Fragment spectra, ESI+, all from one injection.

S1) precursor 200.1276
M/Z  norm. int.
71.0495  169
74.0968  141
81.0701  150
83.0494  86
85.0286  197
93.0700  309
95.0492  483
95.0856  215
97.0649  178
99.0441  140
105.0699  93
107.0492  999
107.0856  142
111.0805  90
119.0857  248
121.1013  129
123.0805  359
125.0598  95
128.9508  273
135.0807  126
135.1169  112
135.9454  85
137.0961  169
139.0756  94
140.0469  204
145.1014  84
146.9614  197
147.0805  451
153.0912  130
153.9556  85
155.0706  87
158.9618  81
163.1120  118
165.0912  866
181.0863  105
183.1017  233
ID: Ion formula probably C10H18NO3+. (p = 0.78). RT = 2.1 min

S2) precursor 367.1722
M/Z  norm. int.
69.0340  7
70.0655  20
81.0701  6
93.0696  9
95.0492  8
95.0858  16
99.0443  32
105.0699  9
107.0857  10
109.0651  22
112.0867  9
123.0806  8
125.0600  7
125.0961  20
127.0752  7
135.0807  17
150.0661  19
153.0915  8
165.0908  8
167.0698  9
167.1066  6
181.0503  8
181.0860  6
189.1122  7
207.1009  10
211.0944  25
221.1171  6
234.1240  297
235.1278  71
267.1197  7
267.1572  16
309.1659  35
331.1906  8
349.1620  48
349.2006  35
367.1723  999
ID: Mass differences fit H2O to 349.1620. Small ions: 109.0651 C7H9O+, 99.0443 C5H7O2+, 70.0655 C4H8N+. RT = 2.2 min

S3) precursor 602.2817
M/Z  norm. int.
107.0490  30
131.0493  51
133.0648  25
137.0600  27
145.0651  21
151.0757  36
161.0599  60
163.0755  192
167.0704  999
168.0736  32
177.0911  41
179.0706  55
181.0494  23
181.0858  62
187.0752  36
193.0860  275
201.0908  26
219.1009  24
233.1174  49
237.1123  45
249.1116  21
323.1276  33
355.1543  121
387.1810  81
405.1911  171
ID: Fragments: 405.1911 C22H29O7+, 193.0860 C11H13O3+, 167.0704 C9H11O3+, 163.0755 C10H11O2+. [M+NH4]+ of C28H40O13; a weak lead is COc1cc(CC(CO)C(COC2OC(CO)C(O)C(O)C2O)Cc2cc(OC)c(O)c(OC)c2)cc(OC)c1O or something close to it. Likely class: Lignan glycosides. (p = 0.51). RT = 2.4 min.
Candidates for C28H40O13 [M+NH4]+, with the chance of each: COc1cc(CC(CO)C(COC2OC(CO)C(O)C(O)C2O)Cc2cc(OC)c(O)c(OC)c2)cc(OC)c1O: 0.23; COCC(Cc1cc(OC)c(O)c(OC)c1)C(COC1OC(CO)C(O)C(O)C1O)Cc1cc(O)c(O)c(OC)c1: 0.04; COc1cc(CC(CO)C(CO)Cc2cc(OC)c(OC3OC(CO)C(O)C(O)C3O)c(OC)c2)cc(OC)c1O: 0.03; none of these: 0.70

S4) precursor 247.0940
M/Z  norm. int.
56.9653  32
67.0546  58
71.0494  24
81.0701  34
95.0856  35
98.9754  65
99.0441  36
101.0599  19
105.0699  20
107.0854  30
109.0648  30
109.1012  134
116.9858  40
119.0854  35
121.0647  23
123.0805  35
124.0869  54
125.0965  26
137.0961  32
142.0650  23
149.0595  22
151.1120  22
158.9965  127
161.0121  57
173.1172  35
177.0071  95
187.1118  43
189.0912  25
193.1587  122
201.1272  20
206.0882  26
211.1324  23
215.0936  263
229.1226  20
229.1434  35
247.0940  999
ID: Ion formula C12H16NaO4+; adduct and structure open. This ion alone may not settle the call. RT = 2.7 min

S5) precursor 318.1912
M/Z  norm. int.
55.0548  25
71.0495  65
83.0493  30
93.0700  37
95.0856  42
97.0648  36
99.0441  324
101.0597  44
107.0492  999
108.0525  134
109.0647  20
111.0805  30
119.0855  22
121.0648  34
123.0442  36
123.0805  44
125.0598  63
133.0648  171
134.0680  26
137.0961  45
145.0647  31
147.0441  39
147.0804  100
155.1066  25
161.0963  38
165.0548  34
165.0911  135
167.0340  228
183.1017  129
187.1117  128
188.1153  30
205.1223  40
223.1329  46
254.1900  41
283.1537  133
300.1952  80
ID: Ion C15H28NO6+, likely [M+NH4]+ of C15H24O6; structure open. (p = 0.76). RT = 2.8 min

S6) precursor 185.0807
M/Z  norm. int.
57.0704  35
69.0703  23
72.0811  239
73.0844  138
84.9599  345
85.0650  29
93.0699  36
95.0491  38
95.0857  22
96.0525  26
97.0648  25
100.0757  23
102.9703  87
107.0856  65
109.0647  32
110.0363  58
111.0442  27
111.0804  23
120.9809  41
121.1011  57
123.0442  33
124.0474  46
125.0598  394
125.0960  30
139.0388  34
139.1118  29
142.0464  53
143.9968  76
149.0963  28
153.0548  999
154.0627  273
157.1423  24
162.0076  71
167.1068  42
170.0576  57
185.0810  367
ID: Fragment formulas: 153.0548 C8H9O3+, 125.0598 C7H9O2+, 107.0856 C8H11+. Ion C9H13O4+, likely [M+H]+ of C9H12O4; structure open. (p = 0.90). RT = 2.9 min.
Candidates for C9H12O4 [M+H]+, with the chance of each: 3,4,5-Trimethoxyphenol, COc1cc(O)cc(OC)c1OC: 0.26; 2,4,5-trimethoxyphenol, COc1cc(OC)c(OC)cc1O: 0.08; 2,3,5-trimethoxyphenol, COc1cc(O)c(OC)c(OC)c1: 0.07; none of these: 0.59

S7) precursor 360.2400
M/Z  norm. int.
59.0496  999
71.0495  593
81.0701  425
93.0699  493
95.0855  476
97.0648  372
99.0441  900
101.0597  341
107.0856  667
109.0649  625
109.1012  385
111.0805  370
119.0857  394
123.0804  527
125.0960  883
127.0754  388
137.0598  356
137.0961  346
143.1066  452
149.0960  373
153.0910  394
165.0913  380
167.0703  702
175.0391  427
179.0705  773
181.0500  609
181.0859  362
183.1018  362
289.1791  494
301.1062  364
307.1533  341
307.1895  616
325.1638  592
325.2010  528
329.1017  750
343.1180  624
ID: Ion formula probably C18H34NO6+. This scan alone may not settle the call. (p = 0.74). RT = 3.2 min

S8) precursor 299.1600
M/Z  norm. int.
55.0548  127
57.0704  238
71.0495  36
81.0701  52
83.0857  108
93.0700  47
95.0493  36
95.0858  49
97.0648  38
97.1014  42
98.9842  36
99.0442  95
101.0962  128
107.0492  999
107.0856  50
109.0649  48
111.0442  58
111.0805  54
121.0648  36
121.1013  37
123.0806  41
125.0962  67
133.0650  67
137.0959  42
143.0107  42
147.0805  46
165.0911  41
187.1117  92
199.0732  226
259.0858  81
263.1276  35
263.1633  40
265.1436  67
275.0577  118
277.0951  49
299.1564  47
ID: Ranked ion formulas (unconfirmed): C14H23N2O5+, score 0.18. Small ions: 107.0492 C7H7O+, 101.0962 C6H13O+, 57.0704 C4H9+. RT = 3.2 min

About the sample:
Organism or sample type: Homo sapiens
MS platform: Q Exactive
Study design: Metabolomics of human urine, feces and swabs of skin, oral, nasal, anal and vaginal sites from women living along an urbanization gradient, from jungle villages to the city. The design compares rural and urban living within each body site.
Extract: ethanol-water (9:1)
Clinical group: healthy
Method: C18 positive ESI, Q Exactive
Material: nasal cavity
Dataset: Amerindians UrbanizationGradient
Tags: feces, urine, skin, urban
